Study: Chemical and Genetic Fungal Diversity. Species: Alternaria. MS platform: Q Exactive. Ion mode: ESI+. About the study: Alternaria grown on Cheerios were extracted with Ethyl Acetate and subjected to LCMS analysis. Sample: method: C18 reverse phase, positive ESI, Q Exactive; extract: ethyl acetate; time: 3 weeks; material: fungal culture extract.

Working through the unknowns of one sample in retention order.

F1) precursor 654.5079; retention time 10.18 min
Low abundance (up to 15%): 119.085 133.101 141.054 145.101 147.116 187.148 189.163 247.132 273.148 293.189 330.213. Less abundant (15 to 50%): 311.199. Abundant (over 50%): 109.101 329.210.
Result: Ion C41H68NO5+, likely [M+NH4]+ of C41H64O5; structure open. Estimated probability 0.81.
Peaks:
  329.210 = C21H29O3+
  311.199 = C21H27O2+
  293.189 = C21H25O+
  273.148 = C17H21O3+
  247.132 = C15H19O3+
  189.163 = C14H21+
  187.148 = C14H19+
  147.116 = C11H15+
  145.101 = C11H13+
  141.054 = C7H9O3+
  133.101 = C10H13+
  119.085 = C9H11+
  109.101 = C8H13+

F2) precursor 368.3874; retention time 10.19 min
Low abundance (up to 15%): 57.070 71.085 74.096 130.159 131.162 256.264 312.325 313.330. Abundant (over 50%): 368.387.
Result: [M+H]+ of C24H49NO; a weak lead is N,N-dibutylhexadecanamide, CCCCCCCCCCCCCCCC(=O)N(CCCC)CCCC or something close to it. Class: Fatty Acyls. Estimated probability 0.51.
Possible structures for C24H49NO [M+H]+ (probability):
  N,N-dibutylhexadecanamide, CCCCCCCCCCCCCCCC(=O)N(CCCC)CCCC 0.51
  something else 0.49
Peaks:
  368.387 = precursor
  312.325 = C20H42NO+ loss of C4H8
  256.264 = C16H34NO+ loss of C8H16
  130.159 = C8H20N+
  74.096 = C4H12N+
  71.085 = C5H11+
  57.070 = C4H9+

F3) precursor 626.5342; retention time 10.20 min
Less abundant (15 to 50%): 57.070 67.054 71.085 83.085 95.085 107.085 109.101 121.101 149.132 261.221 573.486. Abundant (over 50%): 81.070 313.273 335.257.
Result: Ion formula probably C37H72NO6+.
Peaks:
  573.486 = C37H65O4+ loss of 2 H2O + NH3
  335.257 = C21H35O3+
  313.273 = C19H37O3+
  261.221 = C18H29O+
  149.132 = C11H17+
  109.101 = C8H13+
  107.085 = C8H11+
  95.085 = C7H11+
  83.085 = C6H11+
  81.070 = C6H9+
  71.085 = C5H11+
  67.054 = C5H7+
  57.070 = C4H9+

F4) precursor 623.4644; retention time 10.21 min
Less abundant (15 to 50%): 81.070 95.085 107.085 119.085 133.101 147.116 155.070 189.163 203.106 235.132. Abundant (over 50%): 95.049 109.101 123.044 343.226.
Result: Tentative formulas, best first: C40H63O5+ (score 0.65, explains 100%). The first would be C40H62O5 as [M+H]+. Under C40H63O5+: fragments: 343.226 C22H31O3+, 235.132 C14H19O3+, 203.106 C13H15O2+, 189.163 C14H21+, 155.070 C8H11O3+, 147.116 C11H15+, 133.101 C10H13+, 123.044 C7H7O2+, 119.085 C9H11+, 109.101 C8H13+, 107.085 C8H11+, 95.085 C7H11+, 95.049 C6H7O+, 81.070 C6H9+.

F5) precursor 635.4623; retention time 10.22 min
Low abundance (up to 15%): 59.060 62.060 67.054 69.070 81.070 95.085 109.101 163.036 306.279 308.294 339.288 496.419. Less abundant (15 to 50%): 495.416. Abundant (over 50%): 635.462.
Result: By mass alone: 109.101 C8H13+, 95.085 C7H11+, 81.070 C6H9+, 62.060 C2H8NO+, 59.060 C2H7N2+.

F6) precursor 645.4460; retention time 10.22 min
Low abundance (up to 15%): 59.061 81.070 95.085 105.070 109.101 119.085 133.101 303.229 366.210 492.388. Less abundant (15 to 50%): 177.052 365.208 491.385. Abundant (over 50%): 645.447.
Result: Ion formula probably C40H62NaO5+. Estimated probability 0.51.
Peaks:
  645.447 = precursor
  491.385 = C32H52NaO2+ loss of C8H10O3
  365.208 = C22H30NaO3+
  303.229 = C18H32NaO2+
  177.052 = C8H10NaO3+
  133.101 = C10H13+
  119.085 = C9H11+
  109.101 = C8H13+
  105.070 = C8H9+
  95.085 = C7H11+
  81.070 = C6H9+

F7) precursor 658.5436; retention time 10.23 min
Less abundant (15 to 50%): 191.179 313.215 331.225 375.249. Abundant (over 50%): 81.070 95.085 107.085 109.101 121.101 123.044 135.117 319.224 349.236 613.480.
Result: By mass alone: 135.117 C10H15+, 123.044 C7H7O2+, 109.101 C8H13+, 107.085 C8H11+, 95.085 C7H11+, 81.070 C6H9+.

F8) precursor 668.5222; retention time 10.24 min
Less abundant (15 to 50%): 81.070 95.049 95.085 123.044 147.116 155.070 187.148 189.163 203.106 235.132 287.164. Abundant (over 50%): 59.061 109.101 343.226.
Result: Ion formula probably C42H70NO5+. Estimated probability 0.59.
Peaks:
  343.226 = C22H31O3+
  287.164 = C18H23O3+
  235.132 = C14H19O3+
  203.106 = C13H15O2+
  189.163 = C14H21+
  187.148 = C14H19+
  155.070 = C8H11O3+
  147.116 = C11H15+
  123.044 = C7H7O2+
  109.101 = C8H13+
  95.085 = C7H11+
  95.049 = C6H7O+
  81.070 = C6H9+

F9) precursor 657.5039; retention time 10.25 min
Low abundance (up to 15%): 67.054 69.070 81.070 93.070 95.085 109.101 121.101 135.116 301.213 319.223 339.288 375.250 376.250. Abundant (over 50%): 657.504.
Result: Ion formula probably C39H70NaO6+.
Peaks:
  657.504 = precursor
  375.250 = C21H36NaO4+
  339.288 = C21H39O3+
  319.223 = C18H32NaO3+
  301.213 = C18H30NaO2+
  135.116 = C10H15+
  109.101 = C8H13+
  95.085 = C7H11+
  93.070 = C7H9+
  81.070 = C6H9+
  69.070 = C5H9+
  67.054 = C5H7+

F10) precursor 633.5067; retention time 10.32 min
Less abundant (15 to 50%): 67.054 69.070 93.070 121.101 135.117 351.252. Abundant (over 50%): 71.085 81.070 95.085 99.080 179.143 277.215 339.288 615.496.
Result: Ion formula probably C39H69O6+.
Peaks:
  615.496 = C39H67O5+ loss of H2O
  351.252 = C21H35O4+
  339.288 = C21H39O3+
  277.215 = C18H29O2+
  179.143 = C12H19O+
  135.117 = C10H15+
  99.080 = C6H11O+
  95.085 = C7H11+
  93.070 = C7H9+
  81.070 = C6H9+
  71.085 = C5H11+
  69.070 = C5H9+
  67.054 = C5H7+

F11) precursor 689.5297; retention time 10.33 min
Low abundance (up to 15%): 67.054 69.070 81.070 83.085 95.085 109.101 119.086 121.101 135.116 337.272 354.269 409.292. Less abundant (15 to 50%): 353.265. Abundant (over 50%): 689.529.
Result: Ion C40H74NaO7+, likely [M+Na]+ of C40H74O7; structure open. A better scan would help confirm this. Estimated probability 0.71.
Peaks:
  689.529 = precursor
  409.292 = C22H42NaO5+
  353.265 = C19H38NaO4+
  337.272 = C21H37O3+
  135.116 = C10H15+
  119.086 = C9H11+
  109.101 = C8H13+
  95.085 = C7H11+
  83.085 = C6H11+
  81.070 = C6H9+
  69.070 = C5H9+
  67.054 = C5H7+

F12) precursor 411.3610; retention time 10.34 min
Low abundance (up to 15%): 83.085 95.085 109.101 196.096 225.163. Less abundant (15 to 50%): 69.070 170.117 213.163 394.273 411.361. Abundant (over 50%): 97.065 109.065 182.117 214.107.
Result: Ion formula probably C29H47O+. This ion alone may not settle the call. Estimated probability 0.72.
Peaks:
  411.361 = precursor
  225.163 = C17H21+ loss of C12H26O
  213.163 = C16H21+ loss of C13H26O
  109.101 = C8H13+
  109.065 = C7H9O+
  97.065 = C6H9O+
  95.085 = C7H11+
  83.085 = C6H11+
  69.070 = C5H9+

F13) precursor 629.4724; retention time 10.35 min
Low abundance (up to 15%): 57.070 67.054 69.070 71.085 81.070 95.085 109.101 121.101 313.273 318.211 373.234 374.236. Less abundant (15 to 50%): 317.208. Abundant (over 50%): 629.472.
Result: Ion formula probably C37H66NaO6+.
Peaks:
  629.472 = precursor
  373.234 = C21H34NaO4+
  317.208 = C18H30NaO3+
  313.273 = C19H37O3+
  109.101 = C8H13+
  95.085 = C7H11+
  81.070 = C6H9+
  71.085 = C5H11+
  69.070 = C5H9+
  67.054 = C5H7+
  57.070 = C4H9+

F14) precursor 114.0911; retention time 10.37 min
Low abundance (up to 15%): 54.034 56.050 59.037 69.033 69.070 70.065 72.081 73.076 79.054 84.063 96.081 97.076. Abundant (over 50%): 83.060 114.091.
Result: Composition C6H12NO+; not identified further.

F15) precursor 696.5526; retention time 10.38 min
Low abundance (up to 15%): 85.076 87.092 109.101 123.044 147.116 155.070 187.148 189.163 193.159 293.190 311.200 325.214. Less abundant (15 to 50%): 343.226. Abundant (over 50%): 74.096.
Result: By mass alone: 109.101 C8H13+, 85.076 C4H9N2+, 74.096 C4H12N+.

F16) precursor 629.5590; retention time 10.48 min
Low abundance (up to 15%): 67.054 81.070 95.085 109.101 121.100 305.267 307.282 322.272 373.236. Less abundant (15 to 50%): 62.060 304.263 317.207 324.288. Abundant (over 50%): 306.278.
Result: Tentative formulas, best first: C40H73N2O3+ (score 0.31, explains 82%). By mass alone: 109.101 C8H13+, 95.085 C7H11+, 81.070 C6H9+, 67.054 C5H7+, 62.060 C2H8NO+.

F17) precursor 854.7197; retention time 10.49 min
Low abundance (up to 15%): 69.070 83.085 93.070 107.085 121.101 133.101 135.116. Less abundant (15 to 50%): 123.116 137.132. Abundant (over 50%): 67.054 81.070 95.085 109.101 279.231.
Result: Ion C54H96NO6+, likely [M+NH4]+ of C54H92O6; structure open. A better scan would help confirm this. Estimated probability 0.84.
Peaks:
  279.231 = C18H31O2+
  137.132 = C10H17+
  135.116 = C10H15+
  133.101 = C10H13+
  123.116 = C9H15+
  109.101 = C8H13+
  107.085 = C8H11+
  95.085 = C7H11+
  93.070 = C7H9+
  83.085 = C6H11+
  81.070 = C6H9+
  69.070 = C5H9+
  67.054 = C5H7+

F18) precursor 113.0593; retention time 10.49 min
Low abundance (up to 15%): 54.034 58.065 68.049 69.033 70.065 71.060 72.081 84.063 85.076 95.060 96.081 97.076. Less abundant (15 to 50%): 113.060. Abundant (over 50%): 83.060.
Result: By mass alone: 83.060 C4H7N2+, 71.060 C3H7N2+, 69.033 C4H5O+, 54.034 C3H4N+.

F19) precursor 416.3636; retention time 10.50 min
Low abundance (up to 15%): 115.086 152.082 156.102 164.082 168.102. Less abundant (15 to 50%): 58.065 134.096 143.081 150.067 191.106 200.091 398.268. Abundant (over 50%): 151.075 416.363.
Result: By mass alone: 168.102 C9H14NO2+, 156.102 C8H14NO2+, 151.075 C9H11O2+, 143.081 C6H11N2O2+, 134.096 C9H12N+, 115.086 C5H11N2O+, 58.065 C3H8N+.

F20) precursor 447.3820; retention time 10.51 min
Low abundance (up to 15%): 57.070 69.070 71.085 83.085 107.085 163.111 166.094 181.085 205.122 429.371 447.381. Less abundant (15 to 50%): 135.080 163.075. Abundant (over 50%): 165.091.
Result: [M+H]+ of C29H50O3; a weak lead is Tocopherylquinone, CC1=C(C)C(=O)C(CCC(C)(O)CCCC(C)CCCC(C)CCCC(C)C)=C(C)C1=O or something close to it. Estimated probability 0.50.
Possible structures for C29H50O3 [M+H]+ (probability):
  Tocopherylquinone, CC1=C(C)C(=O)C(CCC(C)(O)CCCC(C)CCCC(C)CCCC(C)C)=C(C)C1=O 0.50
  CC1=C(C)C(=O)C2(CCC(C)CCCC(C)CCCC(C)CCCC(C)C)OC2(C)C1=O 0.06
  CC1=C(C)C2=C(CCC(C)(CCCC(C)CCCC(C)CCCC(C)C)O2)C(C)(O)C1=O 0.06
  Cc1c(O)c(C)c2c(c1CO)OC(C)(CCCC(C)CCCC(C)CCCC(C)C)CC2 0.05
  CC1=C(C)C(C)(O)C(=O)C2=C1OC(C)(CCCC(C)CCCC(C)CCCC(C)C)CC2 0.04
  something else 0.29
Peaks:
  447.381 = precursor
  429.371 = C29H49O2+ loss of H2O
  205.122 = C13H17O2+
  181.085 = C10H13O3+
  165.091 = C10H13O2+
  163.075 = C10H11O2+
  135.080 = C9H11O+
  107.085 = C8H11+
  69.070 = C5H9+
  57.070 = C4H9+

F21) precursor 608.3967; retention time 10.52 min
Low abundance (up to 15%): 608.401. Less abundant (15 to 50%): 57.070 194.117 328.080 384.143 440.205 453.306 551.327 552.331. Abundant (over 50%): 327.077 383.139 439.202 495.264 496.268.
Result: By mass alone: 57.070 C4H9+.

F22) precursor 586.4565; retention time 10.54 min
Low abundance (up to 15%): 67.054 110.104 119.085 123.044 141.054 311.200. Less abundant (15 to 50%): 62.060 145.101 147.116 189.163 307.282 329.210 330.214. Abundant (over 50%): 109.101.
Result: Tentative formulas, best first: C35H60N3O4+ (score 0.37, explains 86%). By mass alone: 147.116 C11H15+, 145.101 C11H13+, 141.054 C7H9O3+, 123.044 C7H7O2+, 119.085 C9H11+, 109.101 C8H13+, 67.054 C5H7+, 62.060 C2H8NO+.

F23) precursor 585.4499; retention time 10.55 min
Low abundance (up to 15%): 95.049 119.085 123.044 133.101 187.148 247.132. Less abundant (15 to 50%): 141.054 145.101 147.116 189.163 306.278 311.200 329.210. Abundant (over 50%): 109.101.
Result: Ion C37H61O5+, likely [M+H]+ of C37H60O5; structure open. Estimated probability 0.77.
Peaks:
  329.210 = C21H29O3+
  311.200 = C21H27O2+
  247.132 = C15H19O3+
  189.163 = C14H21+
  187.148 = C14H19+
  147.116 = C11H15+
  145.101 = C11H13+
  141.054 = C7H9O3+
  133.101 = C10H13+
  123.044 = C7H7O2+
  119.085 = C9H11+
  109.101 = C8H13+
  95.049 = C6H7O+

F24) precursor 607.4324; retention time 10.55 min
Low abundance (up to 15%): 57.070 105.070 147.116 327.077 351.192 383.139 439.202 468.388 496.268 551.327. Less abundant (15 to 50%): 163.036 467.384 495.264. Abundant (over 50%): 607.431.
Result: Ion formula probably C37H60NaO5+. A better scan would help confirm this. Estimated probability 0.69.
Peaks:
  607.431 = precursor
  467.384 = C30H52NaO2+ loss of C7H8O3
  351.192 = C21H28NaO3+
  163.036 = C7H8NaO3+
  147.116 = C11H15+
  105.070 = C8H9+
  57.070 = C4H9+

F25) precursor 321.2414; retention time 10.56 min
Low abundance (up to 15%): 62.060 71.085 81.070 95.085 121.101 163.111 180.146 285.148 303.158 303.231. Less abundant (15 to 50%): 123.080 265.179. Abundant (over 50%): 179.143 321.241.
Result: A weak lead: FA 20:4;O, C20H32O3, [M+H]+. Estimated probability 0.51.
Peaks:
  321.241 = precursor
  303.231 = C20H31O2+ loss of H2O
  265.179 = C16H25O3+ loss of C4H8
  179.143 = C12H19O+ loss of C8H14O2
  163.111 = C11H15O+ loss of C9H18O2
  123.080 = C8H11O+ loss of C12H22O2
  95.085 = C7H11+
  81.070 = C6H9+
  71.085 = C5H11+

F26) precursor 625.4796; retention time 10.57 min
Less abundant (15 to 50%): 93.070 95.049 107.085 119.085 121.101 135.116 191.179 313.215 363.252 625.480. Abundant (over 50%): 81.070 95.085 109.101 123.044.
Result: Ion C40H65O5+, likely [M+H]+ of C40H64O5; structure open. A better scan would help confirm this. Estimated probability 0.75.
Peaks:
  625.480 = precursor
  363.252 = C22H35O4+
  313.215 = C21H29O2+
  191.179 = C14H23+
  135.116 = C10H15+
  123.044 = C7H7O2+
  119.085 = C9H11+
  109.101 = C8H13+
  107.085 = C8H11+
  95.085 = C7H11+
  95.049 = C6H7O+
  93.070 = C7H9+
  81.070 = C6H9+

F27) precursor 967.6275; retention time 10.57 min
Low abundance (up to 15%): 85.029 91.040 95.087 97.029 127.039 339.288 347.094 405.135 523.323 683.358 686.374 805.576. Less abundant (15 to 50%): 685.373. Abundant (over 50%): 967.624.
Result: Mass differences fit C6H10O5 to 805.576. By mass alone: 127.039 C6H7O3+.

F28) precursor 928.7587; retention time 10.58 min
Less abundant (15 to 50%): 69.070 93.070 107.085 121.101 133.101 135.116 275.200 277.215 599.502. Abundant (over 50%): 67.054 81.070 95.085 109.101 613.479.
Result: Ion formula probably C57H102NO8+.
Peaks:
  613.479 = C39H65O5+
  599.502 = C39H67O4+
  277.215 = C18H29O2+
  275.200 = C18H27O2+
  135.116 = C10H15+
  133.101 = C10H13+
  109.101 = C8H13+
  107.085 = C8H11+
  95.085 = C7H11+
  93.070 = C7H9+
  81.070 = C6H9+
  69.070 = C5H9+
  67.054 = C5H7+

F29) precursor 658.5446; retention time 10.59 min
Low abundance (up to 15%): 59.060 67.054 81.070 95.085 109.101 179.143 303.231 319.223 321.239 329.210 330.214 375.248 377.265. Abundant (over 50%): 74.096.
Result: By mass alone: 109.101 C8H13+, 81.070 C6H9+, 74.096 C4H12N+, 67.054 C5H7+, 59.060 C2H7N2+.
